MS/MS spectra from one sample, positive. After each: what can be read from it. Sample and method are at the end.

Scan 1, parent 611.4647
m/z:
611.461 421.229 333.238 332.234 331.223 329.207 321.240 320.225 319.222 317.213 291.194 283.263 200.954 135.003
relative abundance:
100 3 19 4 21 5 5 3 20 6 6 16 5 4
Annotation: Tentative composition C39H63O5+. This scan alone may not settle the call. Retention time: 568 s.

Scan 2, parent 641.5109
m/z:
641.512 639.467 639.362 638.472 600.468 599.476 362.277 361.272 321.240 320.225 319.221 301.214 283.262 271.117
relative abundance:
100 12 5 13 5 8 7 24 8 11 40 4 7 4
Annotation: Tentative composition C41H69O5+. This scan alone may not settle the call. Retention time: 569 s.

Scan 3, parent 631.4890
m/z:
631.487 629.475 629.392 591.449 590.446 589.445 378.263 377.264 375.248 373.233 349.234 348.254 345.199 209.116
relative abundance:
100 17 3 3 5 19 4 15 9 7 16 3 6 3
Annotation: Tentative composition C37H68NaO6+. Retention time: 570 s.
Peak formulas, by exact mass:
- 631.487 = precursor
- 589.445 = C34H62NaO6+ loss of C3H6
- 375.248 = C21H36NaO4+
- 373.233 = C21H34NaO4+
- 209.116 = C12H17O3+

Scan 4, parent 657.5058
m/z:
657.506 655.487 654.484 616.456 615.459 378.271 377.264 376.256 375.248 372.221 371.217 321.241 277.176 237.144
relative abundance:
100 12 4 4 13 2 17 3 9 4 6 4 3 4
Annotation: Tentative composition C39H70NaO6+. This scan alone may not settle the call. (p = 0.80). Retention time: 575 s.
Peak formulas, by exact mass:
- 657.506 = precursor
- 615.459 = C36H64NaO6+ loss of C3H6
- 377.264 = C21H38NaO4+
- 375.248 = C21H36NaO4+
- 371.217 = C21H32NaO4+
- 277.176 = C15H26NaO3+
- 237.144 = C12H22NaO3+

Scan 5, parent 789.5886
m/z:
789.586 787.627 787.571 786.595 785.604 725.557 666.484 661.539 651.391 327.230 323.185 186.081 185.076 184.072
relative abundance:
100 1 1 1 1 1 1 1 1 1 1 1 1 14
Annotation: C46H82N2O6P+; most likely C46H81N2O6P as [M+H]+. No structure assigned. (p = 0.83). Retention time: 576 s.
Peak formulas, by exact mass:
- 789.586 = precursor
- 666.484 = C38H69NO6P+
- 184.072 = C5H15NO4P+

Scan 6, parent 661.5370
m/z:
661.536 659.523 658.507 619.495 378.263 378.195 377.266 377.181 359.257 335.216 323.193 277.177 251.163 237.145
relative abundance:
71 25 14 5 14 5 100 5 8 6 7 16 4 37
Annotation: C41H73O6+; most likely C41H72O6 as [M+H]+. No structure assigned. (p = 0.78). Retention time: 577 s.
Peak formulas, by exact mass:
- 661.536 = precursor
- 619.495 = C38H67O6+ loss of C3H6
- 377.266 = C23H37O4+
- 359.257 = C23H35O3+
- 277.177 = C17H25O3+
- 251.163 = C15H23O3+

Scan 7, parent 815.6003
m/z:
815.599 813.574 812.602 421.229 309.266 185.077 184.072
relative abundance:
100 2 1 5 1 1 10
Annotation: Probably SM 43:8;O2, C48H83N2O6P, as [M+H]+. (p = 0.72). Retention time: 579 s.
Peak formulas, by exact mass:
- 815.599 = precursor
- 184.072 = C5H15NO4P+

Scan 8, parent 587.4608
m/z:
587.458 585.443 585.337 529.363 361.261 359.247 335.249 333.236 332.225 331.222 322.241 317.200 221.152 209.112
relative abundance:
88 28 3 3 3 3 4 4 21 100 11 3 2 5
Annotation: C35H64NaO5+; most likely C35H64O5 as [M+Na]+. No structure assigned. (p = 0.84). Retention time: 580 s.
Peak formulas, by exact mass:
- 587.458 = precursor
- 331.222 = C19H32NaO3+

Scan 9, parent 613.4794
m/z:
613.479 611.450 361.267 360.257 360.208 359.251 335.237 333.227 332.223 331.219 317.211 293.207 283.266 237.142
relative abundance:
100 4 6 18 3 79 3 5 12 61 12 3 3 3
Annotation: Tentative composition C37H66NaO5+. This scan alone may not settle the call. Much of the strong signal is not assigned to this ion. Retention time: 581 s.

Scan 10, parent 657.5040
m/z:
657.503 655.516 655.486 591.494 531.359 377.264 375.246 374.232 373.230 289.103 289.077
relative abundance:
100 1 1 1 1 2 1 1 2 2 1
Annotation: C39H70NaO6+; most likely C39H70O6 as [M+Na]+. No structure assigned. Retention time: 585 s.

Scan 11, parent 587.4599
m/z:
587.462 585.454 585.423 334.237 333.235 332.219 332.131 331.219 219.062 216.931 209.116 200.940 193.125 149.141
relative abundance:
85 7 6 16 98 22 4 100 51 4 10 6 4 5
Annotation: Tentative composition C35H64NaO5+. This scan alone may not settle the call. Much of the strong signal is not assigned to this ion. Retention time: 586 s.

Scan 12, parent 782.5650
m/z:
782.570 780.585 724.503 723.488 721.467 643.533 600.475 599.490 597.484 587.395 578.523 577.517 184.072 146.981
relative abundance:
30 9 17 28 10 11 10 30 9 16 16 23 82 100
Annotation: C42H82NNaO8P+; most likely C42H82NO8P as [M+Na]+. No structure assigned. Likely class: Glycerophospholipids. (p = 0.88). Retention time: 589 s.
Peak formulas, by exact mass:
- 782.570 = precursor
- 723.488 = C39H73NaO8P+ loss of C3H9N
- 643.533 = C36H77NaO5P+
- 146.981 = C2H5NaO4P+

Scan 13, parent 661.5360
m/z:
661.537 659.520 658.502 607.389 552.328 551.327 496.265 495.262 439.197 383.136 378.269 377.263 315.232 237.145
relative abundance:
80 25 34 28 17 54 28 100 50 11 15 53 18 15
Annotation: Tentative composition C41H73O6+. Much of the strong signal is not assigned to this ion. Retention time: 592 s.

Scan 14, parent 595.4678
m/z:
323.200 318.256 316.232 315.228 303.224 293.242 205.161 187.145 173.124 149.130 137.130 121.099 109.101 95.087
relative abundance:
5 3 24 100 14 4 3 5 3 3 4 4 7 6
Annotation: C37H64NaO4+; most likely C37H64O4 as [M+Na]+. No structure assigned. (p = 0.76). Retention time: 593 s.
Ranked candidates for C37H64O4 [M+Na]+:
- 0.21 CCCCCC=CCC=CCCCCCCCC(=O)OC(C=CCC=CCCCCCC)CCCCCCC(=O)O
- 0.04 CCCCCC=CCC=CCCCCCCCC(=O)OC(C=CC=CCCCCCCCC(=O)OC)CCCCC (in silico)
- 0.04 octadeca-9,12-dienoyloxymethyl octadeca-9,12-dienoate, CCCCCC=CCC=CCCCCCCCC(=O)OCOC(=O)CCCCCCCC=CCC=CCCCCC
- 0.71 none of these
Peak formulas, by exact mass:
- 293.242 = C17H34NaO2+
- 109.101 = C8H13+

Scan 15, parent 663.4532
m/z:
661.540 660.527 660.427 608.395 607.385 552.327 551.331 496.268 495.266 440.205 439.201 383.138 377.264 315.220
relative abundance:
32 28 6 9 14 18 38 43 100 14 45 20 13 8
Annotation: Likely Tris(2,4-di-tert-butylphenyl)phosphate, CC(C)(C)c1ccc(OP(=O)(Oc2ccc(C(C)(C)C)cc2C(C)(C)C)Oc2ccc(C(C)(C)C)cc2C(C)(C)C)c(C(C)(C)C)c1 (C42H63O4P, [M+H]+). Retention time: 594 s.

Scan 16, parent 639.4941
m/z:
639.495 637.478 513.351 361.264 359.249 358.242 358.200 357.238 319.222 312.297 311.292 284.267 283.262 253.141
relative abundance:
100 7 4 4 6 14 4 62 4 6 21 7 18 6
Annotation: Tentative composition C41H67O5+. Retention time: 596 s.
Peak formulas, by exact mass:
- 639.495 = precursor
- 357.238 = C23H33O3+
- 311.292 = C20H39O2+
- 283.262 = C18H35O2+
- 253.141 = C14H21O4+

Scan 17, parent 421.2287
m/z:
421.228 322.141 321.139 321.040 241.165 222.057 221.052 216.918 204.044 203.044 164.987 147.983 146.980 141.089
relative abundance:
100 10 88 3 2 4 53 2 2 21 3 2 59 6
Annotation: The ion is C18H39NaO7P+. Likely class: Organic phosphoric acids and derivatives. (p = 1.00). Retention time: 598 s.
Peak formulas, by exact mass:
- 421.228 = precursor
- 203.044 = C6H13NaO4P+
- 146.980 = C2H5NaO4P+
- 141.089 = C6H14NaO2+

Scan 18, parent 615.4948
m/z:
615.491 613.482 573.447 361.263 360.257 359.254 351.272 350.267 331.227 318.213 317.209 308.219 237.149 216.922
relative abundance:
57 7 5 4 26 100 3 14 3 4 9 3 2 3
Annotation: Tentative composition C37H68NaO5+. Retention time: 601 s.
Peak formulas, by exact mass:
- 615.491 = precursor
- 573.447 = C34H62NaO5+ loss of C3H6
- 359.254 = C21H36NaO3+

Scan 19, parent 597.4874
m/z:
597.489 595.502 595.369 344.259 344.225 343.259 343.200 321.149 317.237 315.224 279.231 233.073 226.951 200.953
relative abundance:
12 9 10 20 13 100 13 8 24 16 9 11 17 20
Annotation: Tentative composition C37H66NaO4+. This scan alone may not settle the call. Much of the strong signal is not assigned to this ion. Retention time: 612 s.

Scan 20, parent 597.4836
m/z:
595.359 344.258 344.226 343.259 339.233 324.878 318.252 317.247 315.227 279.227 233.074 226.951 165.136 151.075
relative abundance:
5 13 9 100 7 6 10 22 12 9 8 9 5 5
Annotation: Tentative composition C37H66NaO4+. This scan alone may not settle the call. (p = 0.72). Retention time: 613 s.
Ranked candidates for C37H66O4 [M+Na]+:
- 0.14 8-[(Z)-octadec-9-enoyl]oxynonadeca-9,12-dienoic acid, CCCCCCC=CCC=CC(CCCCCCC(=O)O)OC(=O)CCCCCCCC=CCCCCCCCC
- 0.86 none of these
Peak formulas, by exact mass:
- 343.259 = C21H36NaO2+
- 317.247 = C21H33O2+
- 315.227 = C19H32NaO2+
- 279.227 = C16H32NaO2+
- 151.075 = C9H11O2+

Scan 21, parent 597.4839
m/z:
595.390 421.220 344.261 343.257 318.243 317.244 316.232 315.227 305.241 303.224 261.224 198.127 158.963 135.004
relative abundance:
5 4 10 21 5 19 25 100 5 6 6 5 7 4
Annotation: Tentative composition C37H66NaO4+. This scan alone may not settle the call. (p = 0.72). Retention time: 616 s.
Ranked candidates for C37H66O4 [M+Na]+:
- 0.14 8-[(Z)-octadec-9-enoyl]oxynonadeca-9,12-dienoic acid, CCCCCCC=CCC=CC(CCCCCCC(=O)O)OC(=O)CCCCCCCC=CCCCCCCCC
- 0.86 none of these
Peak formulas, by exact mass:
- 343.257 = C21H36NaO2+
- 317.244 = C19H34NaO2+
- 315.227 = C19H32NaO2+

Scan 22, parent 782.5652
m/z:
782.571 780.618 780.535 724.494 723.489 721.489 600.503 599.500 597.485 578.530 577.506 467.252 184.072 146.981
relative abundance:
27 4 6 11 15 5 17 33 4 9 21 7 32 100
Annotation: C42H82NNaO8P+; most likely C42H82NO8P as [M+Na]+. No structure assigned. Likely class: Glycerophospholipids. (p = 0.90). Retention time: 618 s.
Peak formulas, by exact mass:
- 782.571 = precursor
- 723.489 = C39H73NaO8P+ loss of C3H9N
- 600.503 = C33H72NNaO4P+
- 467.252 = C23H41NaO6P+
- 146.981 = C2H5NaO4P+

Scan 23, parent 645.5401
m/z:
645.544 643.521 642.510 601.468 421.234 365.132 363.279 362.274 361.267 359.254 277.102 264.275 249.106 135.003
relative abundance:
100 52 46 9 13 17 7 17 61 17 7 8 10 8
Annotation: Formula candidates: C36H73N2O7+ 0.10. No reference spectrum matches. Retention time: 623 s.

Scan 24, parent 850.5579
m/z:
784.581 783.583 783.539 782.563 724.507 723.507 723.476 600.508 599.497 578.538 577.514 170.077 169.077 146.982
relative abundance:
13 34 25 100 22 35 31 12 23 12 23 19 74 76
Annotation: Tentative composition C45H82NNaO10P+. Another ion of the same compound would help confirm this. (p = 0.52). Retention time: 624 s.
Peak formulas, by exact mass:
- 170.077 = C6H13NNaO3+

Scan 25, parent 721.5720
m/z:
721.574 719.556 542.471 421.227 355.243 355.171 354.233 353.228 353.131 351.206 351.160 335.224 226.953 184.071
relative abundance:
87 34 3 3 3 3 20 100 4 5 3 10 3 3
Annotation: Formula candidates: C42H77N2O7+ 0.16. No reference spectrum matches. Retention time: 631 s.

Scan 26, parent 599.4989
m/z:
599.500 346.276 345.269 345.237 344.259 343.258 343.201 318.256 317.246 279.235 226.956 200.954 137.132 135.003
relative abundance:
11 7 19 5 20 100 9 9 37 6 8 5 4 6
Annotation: C37H68NaO4+; most likely C37H68O4 as [M+Na]+. No structure assigned. This scan alone may not settle the call. (p = 0.84). Retention time: 644 s.
Ranked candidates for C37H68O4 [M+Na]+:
- 0.16 8-[(Z)-octadec-9-enoyl]oxynonadec-9-enoic acid, CCCCCCCCC=CCCCCCCCC(=O)OC(C=CCCCCCCCCC)CCCCCCC(=O)O
- 0.07 methyl (Z,12R)-12-[(Z)-octadec-9-enoyl]oxyoctadec-9-enoate, CCCCCCCCC=CCCCCCCCC(=O)OC(CC=CCCCCCCCC(=O)OC)CCCCCC
- 0.04 9-[(9Z,12Z)-nonadeca-9,12-dienoyl]oxyoctadecanoic acid, CCCCCCC=CCC=CCCCCCCCC(=O)OC(CCCCCCCCC)CCCCCCCC(=O)O
- 0.73 none of these
Peak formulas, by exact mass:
- 599.500 = precursor
- 345.237 = C20H34NaO3+
- 343.258 = C21H36NaO2+
- 137.132 = C10H17+

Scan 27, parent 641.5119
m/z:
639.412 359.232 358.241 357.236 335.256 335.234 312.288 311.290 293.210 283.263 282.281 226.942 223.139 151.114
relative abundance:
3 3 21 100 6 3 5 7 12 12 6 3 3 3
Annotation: C39H70NaO5+; most likely C39H70O5 as [M+Na]+. No structure assigned. Likely class: Glycerolipids. (p = 0.80). Retention time: 658 s.
Peak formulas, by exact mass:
- 357.236 = C21H34NaO3+
- 293.210 = C18H29O3+
- 283.263 = C18H35O2+

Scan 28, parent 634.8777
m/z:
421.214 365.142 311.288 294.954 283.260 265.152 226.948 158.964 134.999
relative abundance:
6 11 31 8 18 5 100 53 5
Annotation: Reads as inorganic or metal-containing ion. (p = 0.80). Retention time: 686 s.

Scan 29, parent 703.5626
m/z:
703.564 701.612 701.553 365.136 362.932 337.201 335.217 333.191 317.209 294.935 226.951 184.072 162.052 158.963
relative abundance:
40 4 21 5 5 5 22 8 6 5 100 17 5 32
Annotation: Tentative composition C45H76NaO4+. This scan alone may not settle the call. Much of the strong signal is not assigned to this ion. Retention time: 701 s.

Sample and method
Source given for the study: animalia
Acquired on: maXis
Preparation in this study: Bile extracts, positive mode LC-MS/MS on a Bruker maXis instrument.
Material: bile
Method: positive mode LC-MS/MS, maXis
Project: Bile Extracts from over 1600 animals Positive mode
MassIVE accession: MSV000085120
